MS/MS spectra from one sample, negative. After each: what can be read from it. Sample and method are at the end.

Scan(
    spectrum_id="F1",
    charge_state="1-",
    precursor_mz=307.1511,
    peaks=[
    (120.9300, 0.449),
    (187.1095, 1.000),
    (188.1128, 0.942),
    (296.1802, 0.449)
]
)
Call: Ion formula C12H23N2O7-; adduct and structure open. A better scan would help confirm this. Retention time: 18.1 min. Collision energy 53.

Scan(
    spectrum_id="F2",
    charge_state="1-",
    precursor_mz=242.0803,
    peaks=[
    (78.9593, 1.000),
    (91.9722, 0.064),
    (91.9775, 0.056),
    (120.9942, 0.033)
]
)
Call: Likely formula C7H18NO6P ([M-H]-, ion C7H17NO6P-). (p = 0.82). Retention time: 13.9 min. Collision energy 53.
Peaks:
- 78.9593 = O3P-

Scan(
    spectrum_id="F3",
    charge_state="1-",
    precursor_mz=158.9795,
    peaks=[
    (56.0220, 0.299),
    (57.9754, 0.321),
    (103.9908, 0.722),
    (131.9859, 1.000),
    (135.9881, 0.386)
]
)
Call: Reads as inorganic or metal-containing ion. (p = 0.65). Retention time: 15.6 min. Collision energy 53.

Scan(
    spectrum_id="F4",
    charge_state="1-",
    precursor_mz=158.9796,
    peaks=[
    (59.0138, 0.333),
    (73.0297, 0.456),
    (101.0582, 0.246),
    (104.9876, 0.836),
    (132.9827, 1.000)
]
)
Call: Formula: undetermined. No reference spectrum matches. Retention time: 15.2 min. Collision energy 53.

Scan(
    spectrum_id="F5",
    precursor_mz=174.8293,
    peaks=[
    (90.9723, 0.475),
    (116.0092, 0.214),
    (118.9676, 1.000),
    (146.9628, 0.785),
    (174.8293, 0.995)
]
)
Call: Reads as inorganic or metal-containing ion. (p = 0.80) The spectrum may be mixed. Retention time: 24.3 min. Collision energy 53.

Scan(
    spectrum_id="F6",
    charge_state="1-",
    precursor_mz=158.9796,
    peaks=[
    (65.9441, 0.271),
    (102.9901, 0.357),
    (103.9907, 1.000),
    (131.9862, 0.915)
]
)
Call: Reads as inorganic or metal-containing ion. A better scan would help confirm this. (p = 0.78). Retention time: 14.8 min. Collision energy 53.

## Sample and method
Species: Rattus norvegicus
Acquired on: Thermo Q Exactive Orbitrap
Sample: health: control (group housed); dose: 15 mg/kg/day; treatment: fluoxetine; time: 3 weeks treatment; material: serum; chromatography: HILIC; SeQuant ZIC-HILIC (150 x 2.1mm,5um)
Title: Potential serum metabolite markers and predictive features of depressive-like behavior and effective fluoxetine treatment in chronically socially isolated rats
